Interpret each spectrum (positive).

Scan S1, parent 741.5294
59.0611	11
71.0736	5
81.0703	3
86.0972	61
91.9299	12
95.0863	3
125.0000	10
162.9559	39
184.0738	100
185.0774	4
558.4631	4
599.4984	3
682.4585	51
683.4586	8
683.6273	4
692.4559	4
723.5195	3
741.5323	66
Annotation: Neutral losses: C3H9N to 682.4585. By mass alone: 86.0972 C5H12N+, 59.0611 C2H7N2+. Retention time: 12.2 min.

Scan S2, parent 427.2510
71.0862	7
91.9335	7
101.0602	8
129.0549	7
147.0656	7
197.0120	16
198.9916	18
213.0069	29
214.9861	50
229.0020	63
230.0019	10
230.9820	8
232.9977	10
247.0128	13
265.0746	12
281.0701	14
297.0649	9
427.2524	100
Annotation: By mass alone: 71.0862 C5H11+. Retention time: 12.3 min.

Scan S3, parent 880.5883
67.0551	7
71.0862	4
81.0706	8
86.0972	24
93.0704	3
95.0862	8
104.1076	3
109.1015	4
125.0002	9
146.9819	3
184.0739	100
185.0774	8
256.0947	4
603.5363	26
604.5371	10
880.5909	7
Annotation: The ion is C45H87NO13P+. Class: Glycerophospholipids. This scan alone may not settle the call. (p = 0.92). Retention time: 12.3 min.
Assigned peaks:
- m/z 880.5909 C45H87NO13P+ precursor
- m/z 603.5363 C39H71O4+
- m/z 256.0947 C8H19NO6P+
- m/z 184.0739 C5H15NO4P+
- m/z 125.0002 C2H6O4P+
- m/z 109.1015 C8H13+
- m/z 95.0862 C7H11+
- m/z 81.0706 C6H9+
- m/z 67.0551 C5H7+

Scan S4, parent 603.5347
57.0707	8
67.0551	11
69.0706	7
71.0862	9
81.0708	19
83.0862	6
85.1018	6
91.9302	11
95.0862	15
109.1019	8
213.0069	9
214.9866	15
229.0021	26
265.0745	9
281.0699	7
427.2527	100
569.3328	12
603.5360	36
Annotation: Tentative composition C39H71O4+. This scan alone may not settle the call. Some main peaks are unassigned, so the spectrum may be mixed. Retention time: 12.3 min.

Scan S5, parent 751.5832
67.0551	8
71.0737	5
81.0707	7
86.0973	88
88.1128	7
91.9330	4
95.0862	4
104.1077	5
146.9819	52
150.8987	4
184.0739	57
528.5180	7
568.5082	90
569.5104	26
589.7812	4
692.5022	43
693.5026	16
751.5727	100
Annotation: By mass alone: 104.1077 C5H14NO+, 88.1128 C5H14N+, 86.0973 C5H12N+, 81.0707 C6H9+, 67.0551 C5H7+. Retention time: 12.3 min.

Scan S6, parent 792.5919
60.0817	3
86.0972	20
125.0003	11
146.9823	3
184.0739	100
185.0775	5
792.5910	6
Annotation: Probably PC O-38:6, C46H82NO7P, as [M+H]+. (p = 0.89). Retention time: 12.4 min.
Assigned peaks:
- m/z 792.5910 C46H83NO7P+ precursor
- m/z 184.0739 C5H15NO4P+
- m/z 125.0003 C2H6O4P+
- m/z 86.0972 C5H12N+

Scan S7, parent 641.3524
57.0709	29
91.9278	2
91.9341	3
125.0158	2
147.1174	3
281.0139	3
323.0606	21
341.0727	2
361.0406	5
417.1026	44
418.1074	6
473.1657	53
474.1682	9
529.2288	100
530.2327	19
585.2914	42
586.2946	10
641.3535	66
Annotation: Neutral losses: C4H8 to 585.2914. By mass alone: 57.0709 C4H9+. Retention time: 12.4 min.

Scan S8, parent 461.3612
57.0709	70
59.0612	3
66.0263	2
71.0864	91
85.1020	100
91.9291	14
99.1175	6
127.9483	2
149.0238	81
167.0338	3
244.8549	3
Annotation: [M+H]+ of C29H48O4; a weak lead is CC(C)CCCCCCCCOC(=O)c1ccccc1C(=O)OCCCCCCCC(C)C or something close to it. Class: Benzene and substituted derivatives. (p = 0.51). Retention time: 12.4 min.
Structure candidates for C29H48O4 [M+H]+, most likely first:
- CC(C)CCCCCCCCOC(=O)c1ccccc1C(=O)OCCCCCCCC(C)C, p=0.11
- 1-O-decyl 2-O-undecyl benzene-1,2-dicarboxylate, CCCCCCCCCCCOC(=O)c1ccccc1C(=O)OCCCCCCCCCC, p=0.08
- CC(C)CCCCCCCCCCOC(=O)c1ccccc1C(=O)OCCCCCC(C)C, p=0.05
- 1-O-decyl 2-O-(9-methyldecyl) benzene-1,2-dicarboxylate, CCCCCCCCCCOC(=O)c1ccccc1C(=O)OCCCCCCCCC(C)C, p=0.04
- 2-O-(8-methylnonyl) 1-O-undecyl benzene-1,2-dicarboxylate, CCCCCCCCCCCOC(=O)c1ccccc1C(=O)OCCCCCCCC(C)C, p=0.03
- other, p=0.69
Assigned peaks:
- m/z 149.0238 C8H5O3+
- m/z 99.1175 C7H15+
- m/z 85.1020 C6H13+
- m/z 71.0864 C5H11+
- m/z 57.0709 C4H9+

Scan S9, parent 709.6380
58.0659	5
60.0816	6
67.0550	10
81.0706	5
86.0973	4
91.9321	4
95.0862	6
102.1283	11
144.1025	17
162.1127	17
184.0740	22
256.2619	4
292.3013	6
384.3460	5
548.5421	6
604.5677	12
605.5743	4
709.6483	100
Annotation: By mass alone: 102.1283 C6H16N+, 95.0862 C7H11+, 86.0973 C5H12N+, 81.0706 C6H9+, 67.0550 C5H7+, 60.0816 C3H10N+, 58.0659 C3H8N+. Retention time: 12.4 min.

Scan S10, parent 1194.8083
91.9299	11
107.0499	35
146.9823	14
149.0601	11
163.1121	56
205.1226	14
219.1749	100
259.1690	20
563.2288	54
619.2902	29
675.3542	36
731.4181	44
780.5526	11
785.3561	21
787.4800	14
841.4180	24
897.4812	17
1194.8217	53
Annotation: [M+NH4]+ of C73H108O12; best candidate, uncertain: Antioxidant 1010, CC(C)(C)c1cc(CCC(=O)OCC(COC(=O)CCc2cc(C(C)(C)C)c(O)c(C(C)(C)C)c2)(COC(=O)CCc2cc(C(C)(C)C)c(O)c(C(C)(C)C)c2)COC(=O)CCc2cc(C(C)(C)C)c(O)c(C(C)(C)C)c2)cc(C(C)(C)C)c1O. Another ion of the same compound would help confirm this. (p = 0.66). Retention time: 12.5 min.
Assigned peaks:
- m/z 1194.8217 C73H112NO12+ precursor
- m/z 897.4812 C53H69O12+
- m/z 841.4180 C49H61O12+
- m/z 787.4800 C48H67O9+
- m/z 785.3561 C45H53O12+
- m/z 731.4181 C44H59O9+
- m/z 675.3542 C40H51O9+
- m/z 259.1690 C17H23O2+
- m/z 219.1749 C15H23O+
- m/z 205.1226 C13H17O2+
- m/z 163.1121 C11H15O+
- m/z 149.0601 C9H9O2+
- m/z 107.0499 C7H7O+

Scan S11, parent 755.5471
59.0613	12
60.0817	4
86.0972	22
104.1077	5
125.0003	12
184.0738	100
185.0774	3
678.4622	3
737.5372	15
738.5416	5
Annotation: Neutral losses: H2O to 737.5372. By mass alone: 104.1077 C5H14NO+, 86.0972 C5H12N+, 59.0613 C2H7N2+. Retention time: 12.5 min.

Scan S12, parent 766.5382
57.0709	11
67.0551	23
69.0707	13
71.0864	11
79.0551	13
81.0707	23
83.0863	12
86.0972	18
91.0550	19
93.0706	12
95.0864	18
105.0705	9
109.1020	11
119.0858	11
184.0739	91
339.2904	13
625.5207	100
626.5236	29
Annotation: The ion is C43H77NO8P+. Class: Glycerophospholipids. (p = 0.99). Retention time: 12.5 min.
Assigned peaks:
- m/z 339.2904 C21H39O3+
- m/z 184.0739 C5H15NO4P+
- m/z 119.0858 C9H11+
- m/z 109.1020 C8H13+
- m/z 105.0705 C8H9+
- m/z 95.0864 C7H11+
- m/z 93.0706 C7H9+
- m/z 91.0550 C7H7+
- m/z 86.0972 C5H12N+
- m/z 83.0863 C6H11+
- m/z 81.0707 C6H9+
- m/z 79.0551 C6H7+
- m/z 71.0864 C5H11+
- m/z 69.0707 C5H9+
- m/z 67.0551 C5H7+
- m/z 57.0709 C4H9+

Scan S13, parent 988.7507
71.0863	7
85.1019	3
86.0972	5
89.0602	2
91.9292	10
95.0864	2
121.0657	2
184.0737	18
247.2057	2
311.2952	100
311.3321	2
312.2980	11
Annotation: By mass alone: 86.0972 C5H12N+, 71.0863 C5H11+. Retention time: 12.5 min.

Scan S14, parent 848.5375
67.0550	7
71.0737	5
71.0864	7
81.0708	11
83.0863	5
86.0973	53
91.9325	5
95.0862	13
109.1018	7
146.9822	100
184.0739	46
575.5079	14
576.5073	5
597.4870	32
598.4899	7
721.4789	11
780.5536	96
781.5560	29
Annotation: Tentative composition C45H80NNaO10P+. Another ion of the same compound would help confirm this. (p = 0.69). Retention time: 12.5 min.
Assigned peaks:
- m/z 146.9822 C2H5NaO4P+
- m/z 109.1018 C8H13+
- m/z 95.0862 C7H11+
- m/z 86.0973 C5H12N+
- m/z 83.0863 C6H11+
- m/z 81.0708 C6H9+
- m/z 71.0864 C5H11+
- m/z 67.0550 C5H7+

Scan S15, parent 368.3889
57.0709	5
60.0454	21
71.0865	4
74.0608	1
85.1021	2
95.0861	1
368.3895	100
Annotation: [M+H]+ of C24H49NO; a weak lead is N-docosylacetamide, CCCCCCCCCCCCCCCCCCCCCCNC(C)=O or something close to it. Class: Carboxylic acids and derivatives. (p = 0.55). Retention time: 12.5 min.
Structure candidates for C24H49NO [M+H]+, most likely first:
- N-docosylacetamide, CCCCCCCCCCCCCCCCCCCCCCNC(C)=O, p=0.55
- other, p=0.45
Assigned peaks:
- m/z 368.3895 C24H50NO+ precursor
- m/z 85.1021 C6H13+
- m/z 71.0865 C5H11+
- m/z 60.0454 C2H6NO+
- m/z 57.0709 C4H9+

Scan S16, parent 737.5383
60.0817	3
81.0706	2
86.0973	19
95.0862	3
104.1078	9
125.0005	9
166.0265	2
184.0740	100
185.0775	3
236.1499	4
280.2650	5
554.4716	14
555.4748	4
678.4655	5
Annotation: By mass alone: 104.1078 C5H14NO+, 86.0973 C5H12N+. Retention time: 12.6 min.

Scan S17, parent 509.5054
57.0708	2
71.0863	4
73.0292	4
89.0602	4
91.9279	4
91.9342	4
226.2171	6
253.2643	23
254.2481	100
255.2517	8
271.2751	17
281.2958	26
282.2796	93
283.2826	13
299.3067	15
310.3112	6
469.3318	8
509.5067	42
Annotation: [M+H]+ of C32H64N2O2; probably N-[2-(tetradecanoylamino)ethyl]hexadecanamide, CCCCCCCCCCCCCCCC(=O)NCCNC(=O)CCCCCCCCCCCCC or a near isomer. (p = 0.78). Retention time: 12.6 min.
Structure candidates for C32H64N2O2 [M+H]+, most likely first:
- N-[2-(tetradecanoylamino)ethyl]hexadecanamide, CCCCCCCCCCCCCCCC(=O)NCCNC(=O)CCCCCCCCCCCCC, p=0.78
- other, p=0.22
Assigned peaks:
- m/z 509.5067 C32H65N2O2+ precursor
- m/z 310.3112 C20H40NO+
- m/z 299.3067 C18H39N2O+
- m/z 282.2796 C18H36NO+
- m/z 281.2958 C18H37N2+
- m/z 271.2751 C16H35N2O+
- m/z 254.2481 C16H32NO+
- m/z 253.2643 C16H33N2+
- m/z 226.2171 C14H28NO+
- m/z 71.0863 C5H11+

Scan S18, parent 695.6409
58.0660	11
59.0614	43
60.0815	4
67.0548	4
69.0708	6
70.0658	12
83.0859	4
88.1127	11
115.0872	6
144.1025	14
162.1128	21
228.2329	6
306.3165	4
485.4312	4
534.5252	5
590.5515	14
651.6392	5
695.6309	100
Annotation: By mass alone: 115.0872 C5H11N2O+, 88.1127 C5H14N+, 83.0859 C6H11+, 70.0658 C4H8N+, 69.0708 C5H9+, 67.0548 C5H7+, 60.0815 C3H10N+, 59.0614 C2H7N2+, 58.0660 C3H8N+. Possible markers: 70.0658 (proline immonium). Retention time: 12.6 min.

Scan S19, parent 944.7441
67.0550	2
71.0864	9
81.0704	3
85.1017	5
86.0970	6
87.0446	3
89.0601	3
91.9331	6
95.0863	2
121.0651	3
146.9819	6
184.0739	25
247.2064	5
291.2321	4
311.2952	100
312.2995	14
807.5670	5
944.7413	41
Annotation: By mass alone: 86.0970 C5H12N+, 71.0864 C5H11+. Retention time: 12.6 min.

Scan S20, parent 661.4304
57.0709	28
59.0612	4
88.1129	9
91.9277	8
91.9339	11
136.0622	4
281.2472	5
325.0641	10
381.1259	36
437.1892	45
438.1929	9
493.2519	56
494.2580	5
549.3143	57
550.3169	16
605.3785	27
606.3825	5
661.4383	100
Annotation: By mass alone: 88.1129 C5H14N+, 59.0612 C2H7N2+, 57.0709 C4H9+. Retention time: 12.6 min.

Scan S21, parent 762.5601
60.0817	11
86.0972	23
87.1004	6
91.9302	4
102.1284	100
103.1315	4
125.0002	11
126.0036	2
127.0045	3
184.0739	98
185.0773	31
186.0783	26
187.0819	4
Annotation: Tentative composition C41H81NO9P+. This scan alone may not settle the call. (p = 0.63). Retention time: 12.7 min.
Assigned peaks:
- m/z 184.0739 C5H15NO4P+
- m/z 125.0002 C2H6O4P+
- m/z 102.1284 C6H16N+
- m/z 86.0972 C5H12N+
- m/z 60.0817 C3H10N+

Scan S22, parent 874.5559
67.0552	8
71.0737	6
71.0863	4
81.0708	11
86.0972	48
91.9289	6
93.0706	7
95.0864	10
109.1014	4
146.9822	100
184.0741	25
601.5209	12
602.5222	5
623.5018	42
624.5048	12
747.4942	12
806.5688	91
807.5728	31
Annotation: By mass alone: 95.0864 C7H11+, 93.0706 C7H9+, 86.0972 C5H12N+, 81.0708 C6H9+, 67.0552 C5H7+. Retention time: 12.7 min.

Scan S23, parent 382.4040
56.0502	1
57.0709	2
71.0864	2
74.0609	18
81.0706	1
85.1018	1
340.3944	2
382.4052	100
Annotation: [M+H]+ of C25H51NO; a weak lead is N-docosyl-N-methylacetamide, CCCCCCCCCCCCCCCCCCCCCCN(C)C(C)=O or something close to it. Class: Carboxylic acids and derivatives. (p = 0.69). Retention time: 12.7 min.
Structure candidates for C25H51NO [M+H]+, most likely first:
- N-docosyl-N-methylacetamide, CCCCCCCCCCCCCCCCCCCCCCN(C)C(C)=O, p=0.69
- other, p=0.31
Assigned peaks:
- m/z 382.4052 C25H52NO+ precursor
- m/z 340.3944 C23H50N+
- m/z 85.1018 C6H13+
- m/z 74.0609 C3H8NO+
- m/z 71.0864 C5H11+
- m/z 57.0709 C4H9+
- m/z 56.0502 C3H6N+

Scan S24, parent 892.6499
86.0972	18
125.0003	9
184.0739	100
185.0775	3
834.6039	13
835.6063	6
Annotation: Tentative composition C51H91NO9P+. Retention time: 12.7 min.
Assigned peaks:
- m/z 834.6039 C48H85NO8P+
- m/z 184.0739 C5H15NO4P+
- m/z 125.0003 C2H6O4P+
- m/z 86.0972 C5H12N+

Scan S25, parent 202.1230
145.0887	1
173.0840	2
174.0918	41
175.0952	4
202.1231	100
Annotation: [M+H]+ of C13H15NO; best candidate, uncertain: 6-ethoxy-2,4-dimethylquinoline, CCOc1ccc2nc(C)cc(C)c2c1. (p = 0.66). Retention time: 12.7 min.
Structure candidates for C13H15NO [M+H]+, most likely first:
- 6-ethoxy-2,4-dimethylquinoline, CCOc1ccc2nc(C)cc(C)c2c1, p=0.66
- other, p=0.34
Assigned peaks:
- m/z 202.1231 C13H16NO+ precursor
- m/z 174.0918 C11H12NO+

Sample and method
Sample origin: Homo sapiens
Acquired on: Q-Exactive
Preparation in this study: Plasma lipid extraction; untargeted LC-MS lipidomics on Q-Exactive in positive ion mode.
Method: positive mode LC-MS, Q-Exactive
Material: plasma
Clinical group: normal control
Project: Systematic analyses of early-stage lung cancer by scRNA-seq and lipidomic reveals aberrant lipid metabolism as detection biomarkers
